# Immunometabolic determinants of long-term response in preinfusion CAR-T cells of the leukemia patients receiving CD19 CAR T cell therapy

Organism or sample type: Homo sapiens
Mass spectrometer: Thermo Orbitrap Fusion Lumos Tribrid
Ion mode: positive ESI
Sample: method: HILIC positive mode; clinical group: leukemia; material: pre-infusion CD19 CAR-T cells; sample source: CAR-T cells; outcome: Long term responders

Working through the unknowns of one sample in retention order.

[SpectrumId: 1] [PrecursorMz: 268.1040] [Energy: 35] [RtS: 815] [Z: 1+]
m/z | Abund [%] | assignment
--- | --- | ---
136.062 | 100 | C5H6N5+
268.104 | 4 | C10H14N5O4+ precursor
-> Best ion formula, uncertain: C10H14N5O4+. Confidence 0.87.
Structure candidates for C10H13N5O4 [M+H]+, most likely first: 2-(hydroxymethyl)-5-(2-imino-1H-purin-9-yl)oxolane-3,4-diol, N=c1nc2c(c[nH]1)ncn2C1OC(CO)C(O)C1O (17%); Adenosine, Nc1ncnc2c1ncn2C1OC(CO)C(O)C1O (8%); Nc1nncc2c1ncn2C1OC(CO)C(O)C1O (5%); 2-(6-aminopurin-9-yl)-5-methoxyoxolane-3,4-diol, COC1OC(n2cnc3c(N)ncnc32)C(O)C1O (5%); 2-(hydroxymethyl)-5-(6-imino-7H-purin-1-yl)oxolane-3,4-diol, N=c1c2[nH]cnc2ncn1C1OC(CO)C(O)C1O (4%); none of these (61%)

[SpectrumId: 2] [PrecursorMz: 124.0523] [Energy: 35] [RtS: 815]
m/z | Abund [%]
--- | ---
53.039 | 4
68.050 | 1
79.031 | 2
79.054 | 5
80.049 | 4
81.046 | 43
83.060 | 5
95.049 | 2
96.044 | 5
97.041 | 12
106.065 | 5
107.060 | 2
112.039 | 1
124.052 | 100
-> Neutral losses: HNCO to 81.046. Fragments with one fitting formula: 96.044 C5H6NO+, 80.049 C5H6N+, 79.054 C6H7+, 53.039 C4H5+. The spectrum may be mixed.

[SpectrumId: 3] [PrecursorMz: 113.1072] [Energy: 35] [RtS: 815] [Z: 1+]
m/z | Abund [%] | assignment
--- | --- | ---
54.034 | 1 | C3H4N+ (C3H9N lost)
56.049 | 4 | C3H6N+ (C3H7N lost)
58.065 | 2 | C3H8N+ (C3H5N lost)
69.045 | 3 | C3H5N2+ (C3H8 lost)
70.065 | 3 | C4H8N+ (C2H5N lost)
71.060 | 1 | C3H7N2+ (C3H6 lost)
83.060 | 3 | C4H7N2+ (C2H6 lost)
84.068 | 1 | 
84.081 | 5 | C5H10N+ (CH3N lost)
85.076 | 2 | C4H9N2+ (C2H4 lost)
86.060 | 1 | 
95.060 | 1 | 
96.044 | 1 | 
113.107 | 100 | C6H13N2+ precursor
-> [M+H]+ of C6H12N2, probably 1,4-Diazabicyclo[2.2.2]octane, C1CN2CCN1CC2. Likely class: Diazinanes. Confidence 0.77. The spectrum may be mixed.
Structure candidates for C6H12N2 [M+H]+, most likely first: 1,4-Diazabicyclo[2.2.2]octane, C1CN2CCN1CC2 (77%); none of these (23%)

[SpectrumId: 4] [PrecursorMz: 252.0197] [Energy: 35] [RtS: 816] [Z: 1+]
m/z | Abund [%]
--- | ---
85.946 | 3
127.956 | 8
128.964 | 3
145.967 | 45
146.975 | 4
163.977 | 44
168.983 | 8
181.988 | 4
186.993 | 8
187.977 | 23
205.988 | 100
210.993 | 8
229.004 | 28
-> Likely inorganic or metal-containing ion. Confidence 0.80.

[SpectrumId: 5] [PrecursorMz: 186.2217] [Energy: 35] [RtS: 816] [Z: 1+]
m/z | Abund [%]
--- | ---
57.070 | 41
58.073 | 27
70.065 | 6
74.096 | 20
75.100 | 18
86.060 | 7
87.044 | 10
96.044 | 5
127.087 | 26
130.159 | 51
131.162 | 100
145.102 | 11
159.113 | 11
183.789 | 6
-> Composition C12H28N+; not identified further. Some main peaks are unassigned, so the spectrum may be mixed.

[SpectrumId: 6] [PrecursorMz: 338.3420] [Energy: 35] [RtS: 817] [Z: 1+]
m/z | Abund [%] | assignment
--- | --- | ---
67.054 | 14 | C5H7+
69.070 | 36 | C5H9+
81.070 | 19 | C6H9+
83.085 | 31 | C6H11+
95.085 | 27 | C7H11+
97.101 | 35 | C7H13+
107.086 | 16 | C8H11+
109.101 | 18 | C8H13+
111.117 | 17 | C8H15+
135.117 | 16 | C10H15+
253.105 | 17 | 
303.306 | 20 | C22H39+ (H2O + NH3 lost)
321.316 | 31 | 
338.343 | 100 | C22H44NO+ precursor
-> Likely formula C22H43NO ([M+H]+, ion C22H44NO+). Likely class: Fatty Acyls. This scan alone may not settle the call. Confidence 0.81.

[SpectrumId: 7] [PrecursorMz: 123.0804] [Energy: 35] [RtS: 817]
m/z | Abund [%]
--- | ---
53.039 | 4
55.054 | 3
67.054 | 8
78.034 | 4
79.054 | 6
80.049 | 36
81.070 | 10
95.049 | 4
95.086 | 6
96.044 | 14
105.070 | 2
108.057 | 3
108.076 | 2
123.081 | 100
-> Best ion formula, uncertain: C8H11O+. The call may need more than this one scan. The spectrum may be mixed.

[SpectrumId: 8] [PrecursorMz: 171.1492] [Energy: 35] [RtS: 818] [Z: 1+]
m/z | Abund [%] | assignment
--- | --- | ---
55.054 | 38 | C4H7+
71.049 | 6 | C4H7O+
72.044 | 93 | C3H6NO+ (C6H13N lost)
83.085 | 24 | C6H11+ (C3H8N2O lost)
87.044 | 10 | 
89.071 | 63 | C3H9N2O+ (C6H10 lost)
111.055 | 13 | 
123.055 | 6 | 
125.097 | 6 | C8H13O+ (CH6N2 lost)
129.001 | 6 | 
130.159 | 8 | 
153.066 | 9 | 
156.094 | 10 | 
171.149 | 100 | C9H19N2O+ precursor
-> Tentatively 3-Cyclohexyl-1,1-dimethylurea, CN(C)C(=O)NC1CCCCC1 (C9H18N2O, [M+H]+). Confidence 0.50.
Structure candidates for C9H18N2O [M+H]+, most likely first: 3-Cyclohexyl-1,1-dimethylurea, CN(C)C(=O)NC1CCCCC1 (50%); none of these (50%)

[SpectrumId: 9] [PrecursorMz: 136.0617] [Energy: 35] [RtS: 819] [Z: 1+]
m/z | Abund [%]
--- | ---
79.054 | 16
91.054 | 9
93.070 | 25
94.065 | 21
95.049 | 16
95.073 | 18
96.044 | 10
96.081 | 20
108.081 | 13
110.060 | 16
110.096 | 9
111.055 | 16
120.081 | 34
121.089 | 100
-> Composition C5H6N5+; not identified further. This scan alone may not settle the call. Some main peaks are unassigned, so the spectrum may be mixed.

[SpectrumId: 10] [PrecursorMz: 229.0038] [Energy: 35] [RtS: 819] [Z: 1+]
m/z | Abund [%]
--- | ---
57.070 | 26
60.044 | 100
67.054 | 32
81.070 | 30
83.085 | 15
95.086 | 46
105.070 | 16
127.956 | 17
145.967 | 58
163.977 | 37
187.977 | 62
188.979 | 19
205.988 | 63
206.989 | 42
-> Unassigned.

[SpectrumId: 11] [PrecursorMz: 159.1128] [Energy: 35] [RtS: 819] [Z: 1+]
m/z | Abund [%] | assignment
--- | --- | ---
70.065 | 10 | C4H8N+ (C3H7NO2 lost)
72.044 | 4 | C3H6NO+ (C4H9NO lost)
84.081 | 3 | 
87.092 | 3 | 
88.076 | 15 | C4H10NO+ (C3H5NO lost)
98.060 | 4 | C5H8NO+ (C2H7NO lost)
113.107 | 5 | C6H13N2+ (CH2O2 lost)
116.071 | 3 | 
129.070 | 4 | 
129.102 | 3 | 
131.086 | 3 | 
131.118 | 100 | C6H15N2O+ (CO lost)
144.093 | 2 | 
159.113 | 22 | C7H15N2O2+ precursor
-> [M+H]+ of C7H14N2O2, probably 4-(2-hydroxyethyl)piperazine-1-carbaldehyde, O=CN1CCN(CCO)CC1. Likely class: Diazinanes. Confidence 0.73.
Structure candidates for C7H14N2O2 [M+H]+, most likely first: 4-(2-hydroxyethyl)piperazine-1-carbaldehyde, O=CN1CCN(CCO)CC1 (73%); 1-(2-hydroxyethyl)-3-methylpiperazin-2-one, CC1NCCN(CCO)C1=O (3%); none of these (24%)

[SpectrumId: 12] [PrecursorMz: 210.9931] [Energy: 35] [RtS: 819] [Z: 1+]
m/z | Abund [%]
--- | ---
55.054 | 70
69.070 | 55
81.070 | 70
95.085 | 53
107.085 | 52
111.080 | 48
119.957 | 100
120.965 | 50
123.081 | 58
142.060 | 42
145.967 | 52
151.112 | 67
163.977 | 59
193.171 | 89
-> Likely inorganic or metal-containing ion. This scan alone may not settle the call. Confidence 0.78.

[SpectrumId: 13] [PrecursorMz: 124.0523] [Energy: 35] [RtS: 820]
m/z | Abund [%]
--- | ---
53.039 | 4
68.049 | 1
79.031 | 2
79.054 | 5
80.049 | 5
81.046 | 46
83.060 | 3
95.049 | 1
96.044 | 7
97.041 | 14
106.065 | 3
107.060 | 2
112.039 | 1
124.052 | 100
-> Formula candidates: C3H11NO2P+ 0.10. Neutral losses: HNCO to 81.046. Fragments with one fitting formula: 96.044 C5H6NO+, 80.049 C5H6N+, 79.054 C6H7+, 53.039 C4H5+. The spectrum may be mixed.

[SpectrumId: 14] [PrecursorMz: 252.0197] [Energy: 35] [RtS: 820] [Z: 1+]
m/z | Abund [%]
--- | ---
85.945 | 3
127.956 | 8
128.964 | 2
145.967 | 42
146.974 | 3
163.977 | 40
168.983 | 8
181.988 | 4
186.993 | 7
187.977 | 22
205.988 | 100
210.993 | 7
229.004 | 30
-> Likely inorganic or metal-containing ion. Confidence 0.80.

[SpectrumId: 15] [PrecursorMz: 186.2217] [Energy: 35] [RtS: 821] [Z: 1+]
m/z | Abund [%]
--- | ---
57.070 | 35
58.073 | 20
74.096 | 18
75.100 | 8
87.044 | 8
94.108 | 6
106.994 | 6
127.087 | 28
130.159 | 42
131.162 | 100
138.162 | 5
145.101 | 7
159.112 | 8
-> Composition C12H28N+; not identified further. Some main peaks are unassigned, so the spectrum may be mixed.

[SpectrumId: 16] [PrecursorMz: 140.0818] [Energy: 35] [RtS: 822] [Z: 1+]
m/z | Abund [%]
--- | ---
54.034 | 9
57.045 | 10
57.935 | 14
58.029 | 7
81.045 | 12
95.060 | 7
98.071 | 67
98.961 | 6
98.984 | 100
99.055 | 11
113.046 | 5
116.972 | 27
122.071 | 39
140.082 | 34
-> Likely formula C6H9N3O ([M+H]+, ion C6H10N3O+). The spectrum may be mixed.

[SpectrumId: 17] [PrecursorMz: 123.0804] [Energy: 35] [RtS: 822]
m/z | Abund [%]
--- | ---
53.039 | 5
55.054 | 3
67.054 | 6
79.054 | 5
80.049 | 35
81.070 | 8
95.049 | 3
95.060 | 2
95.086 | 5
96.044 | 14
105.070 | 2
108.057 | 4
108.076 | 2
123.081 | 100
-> Best ion formula, uncertain: C8H11O+. The call may need more than this one scan. The spectrum may be mixed.

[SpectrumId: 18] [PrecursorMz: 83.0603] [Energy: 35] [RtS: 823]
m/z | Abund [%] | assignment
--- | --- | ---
53.948 | 2 | 
55.054 | 4 | 
56.049 | 13 | C3H6N+ (HCN lost)
83.060 | 100 | C4H7N2+ precursor
-> Likely formula C4H6N2 ([M+H]+, ion C4H7N2+). Confidence 0.77.
Structure candidates for C4H6N2 [M+H]+, most likely first: Fomepizole, Cc1cn[nH]c1 (17%); 1-Methylimidazole, Cn1ccnc1 (9%); 4-methylimidazole, Cc1cnc[nH]1 (6%); 2-Methylimidazole, Cc1ncc[nH]1 (6%); none of these (62%)

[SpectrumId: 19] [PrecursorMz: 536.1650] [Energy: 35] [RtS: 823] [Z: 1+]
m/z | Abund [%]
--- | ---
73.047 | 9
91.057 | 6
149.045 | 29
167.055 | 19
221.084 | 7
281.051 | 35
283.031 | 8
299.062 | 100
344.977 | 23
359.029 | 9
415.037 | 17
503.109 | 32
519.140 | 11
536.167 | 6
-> Neutral losses: NH3 to 519.140. Fragments with one fitting formula: 149.045 C5H9O5+.

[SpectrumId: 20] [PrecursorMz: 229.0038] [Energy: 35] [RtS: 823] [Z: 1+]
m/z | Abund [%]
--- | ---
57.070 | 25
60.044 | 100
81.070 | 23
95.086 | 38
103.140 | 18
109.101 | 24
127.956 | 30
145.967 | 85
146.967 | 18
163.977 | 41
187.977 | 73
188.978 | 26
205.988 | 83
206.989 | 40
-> Likely inorganic or metal-containing ion. This scan alone may not settle the call. Confidence 0.78.

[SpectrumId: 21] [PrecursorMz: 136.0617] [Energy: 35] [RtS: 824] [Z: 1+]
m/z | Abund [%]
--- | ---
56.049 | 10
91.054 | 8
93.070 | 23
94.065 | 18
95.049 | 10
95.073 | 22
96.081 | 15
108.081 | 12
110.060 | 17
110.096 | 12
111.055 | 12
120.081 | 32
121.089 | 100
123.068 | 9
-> Composition C5H6N5+; not identified further. This scan alone may not settle the call. Some main peaks are unassigned, so the spectrum may be mixed.

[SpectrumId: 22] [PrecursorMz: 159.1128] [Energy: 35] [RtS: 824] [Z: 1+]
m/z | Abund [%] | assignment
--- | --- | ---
70.065 | 12 | C4H8N+ (C3H7NO2 lost)
72.044 | 3 | 
84.081 | 4 | C5H10N+ (C2H5NO2 lost)
88.076 | 16 | C4H10NO+ (C3H5NO lost)
91.054 | 3 | 
98.060 | 5 | C5H8NO+ (C2H7NO lost)
113.107 | 4 | C6H13N2+ (CH2O2 lost)
116.070 | 3 | 
129.070 | 4 | 
129.102 | 3 | 
131.118 | 100 | C6H15N2O+ (CO lost)
141.066 | 4 | 
144.094 | 3 | 
159.113 | 21 | C7H15N2O2+ precursor
-> [M+H]+ of C7H14N2O2, probably 4-(2-hydroxyethyl)piperazine-1-carbaldehyde, O=CN1CCN(CCO)CC1. Likely class: Diazinanes. Confidence 0.73.
Structure candidates for C7H14N2O2 [M+H]+, most likely first: 4-(2-hydroxyethyl)piperazine-1-carbaldehyde, O=CN1CCN(CCO)CC1 (73%); 1-(2-hydroxyethyl)-3-methylpiperazin-2-one, CC1NCCN(CCO)C1=O (3%); none of these (24%)

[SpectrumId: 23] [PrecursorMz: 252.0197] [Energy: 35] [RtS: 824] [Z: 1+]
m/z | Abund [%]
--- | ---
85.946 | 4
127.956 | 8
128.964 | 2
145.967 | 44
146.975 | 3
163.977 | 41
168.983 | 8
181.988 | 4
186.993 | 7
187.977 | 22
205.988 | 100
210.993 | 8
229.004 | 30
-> Likely inorganic or metal-containing ion. Confidence 0.80.

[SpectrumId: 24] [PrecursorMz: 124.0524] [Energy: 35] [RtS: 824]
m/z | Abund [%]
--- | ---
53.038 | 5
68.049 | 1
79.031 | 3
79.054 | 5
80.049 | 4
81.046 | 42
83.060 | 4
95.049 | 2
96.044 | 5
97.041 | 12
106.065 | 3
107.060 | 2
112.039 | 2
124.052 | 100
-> Formula candidates: C3H11NO2P+ 0.09. Neutral losses: HNCO to 81.046. Fragments with one fitting formula: 96.044 C5H6NO+, 80.049 C5H6N+, 79.054 C6H7+, 53.038 C4H5+. The spectrum may be mixed.

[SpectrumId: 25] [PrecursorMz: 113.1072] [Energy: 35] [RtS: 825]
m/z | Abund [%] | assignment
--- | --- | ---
54.034 | 1 | C3H4N+ (C3H9N lost)
56.049 | 3 | C3H6N+ (C3H7N lost)
58.065 | 2 | C3H8N+ (C3H5N lost)
67.054 | 1 | C5H7+ (CH6N2 lost)
68.050 | 1 | C4H6N+ (C2H7N lost)
69.045 | 2 | C3H5N2+ (C3H8 lost)
70.065 | 3 | C4H8N+ (C2H5N lost)
71.060 | 1 | C3H7N2+ (C3H6 lost)
83.060 | 4 | C4H7N2+ (C2H6 lost)
84.068 | 1 | 
84.081 | 4 | C5H10N+ (CH3N lost)
85.076 | 2 | C4H9N2+ (C2H4 lost)
86.060 | 1 | 
113.107 | 100 | C6H13N2+ precursor
-> [M+H]+ of C6H12N2, probably 1,4-Diazabicyclo[2.2.2]octane, C1CN2CCN1CC2. Likely class: Diazinanes. Confidence 0.76. The spectrum may be mixed.
Structure candidates for C6H12N2 [M+H]+, most likely first: 1,4-Diazabicyclo[2.2.2]octane, C1CN2CCN1CC2 (76%); none of these (24%)

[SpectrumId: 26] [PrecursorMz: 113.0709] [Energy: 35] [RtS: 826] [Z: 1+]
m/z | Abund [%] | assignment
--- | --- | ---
54.034 | 14 | C3H4N+ (C2H5NO lost)
56.049 | 52 | C3H6N+ (C2H3NO lost)
58.065 | 37 | C3H8N+ (C2HNO lost)
68.049 | 18 | C4H6N+ (CH3NO lost)
69.045 | 37 | C3H5N2+ (C2H4O lost)
70.065 | 43 | C4H8N+ (HNCO lost)
71.060 | 20 | C3H7N2+ (C2H2O lost)
83.060 | 48 | C4H7N2+ (CH2O lost)
84.068 | 22 | 
84.081 | 71 | 
85.076 | 28 | C4H9N2+ (CO lost)
86.060 | 35 | C4H8NO+ (HCN lost)
95.061 | 16 | C5H7N2+ (H2O lost)
113.071 | 100 | C5H9N2O+ precursor
-> Composition C5H9N2O+; not identified further. Confidence 0.99. The spectrum may be mixed.
Structure candidates for C5H8N2O [M+H]+, most likely first: morpholine-4-carbonitrile, N#CN1CCOCC1 (5%); OCCn1ccnc1 (5%); none of these (90%)

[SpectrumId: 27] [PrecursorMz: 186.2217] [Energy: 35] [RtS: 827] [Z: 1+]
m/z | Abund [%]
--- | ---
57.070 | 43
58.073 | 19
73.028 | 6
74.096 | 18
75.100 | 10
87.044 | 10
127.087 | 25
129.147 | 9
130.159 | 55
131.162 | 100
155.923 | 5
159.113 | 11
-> Composition C12H28N+; not identified further. Some main peaks are unassigned, so the spectrum may be mixed.

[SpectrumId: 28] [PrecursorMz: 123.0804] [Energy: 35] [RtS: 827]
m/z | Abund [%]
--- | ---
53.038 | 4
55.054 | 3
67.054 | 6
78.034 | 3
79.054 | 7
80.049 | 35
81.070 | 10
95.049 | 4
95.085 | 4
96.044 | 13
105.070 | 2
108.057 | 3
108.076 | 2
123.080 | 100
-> Best ion formula, uncertain: C8H11O+. The call may need more than this one scan. The spectrum may be mixed.

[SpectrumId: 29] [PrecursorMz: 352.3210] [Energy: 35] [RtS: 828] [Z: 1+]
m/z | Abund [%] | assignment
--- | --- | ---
67.054 | 31 | C5H7+
69.070 | 13 | C5H9+
81.070 | 53 | C6H9+
83.086 | 13 | C6H11+
95.086 | 55 | C7H11+
97.101 | 11 | C7H13+
109.101 | 38 | C8H13+
121.101 | 15 | C9H13+
123.117 | 19 | C9H15+
136.062 | 28 | 
309.963 | 15 | 
317.285 | 15 | C22H37O+ (H2O + NH3 lost)
335.296 | 100 | 
352.322 | 30 | C22H42NO2+ precursor
-> Composition C22H42NO2+; not identified further. Confidence 1.00.
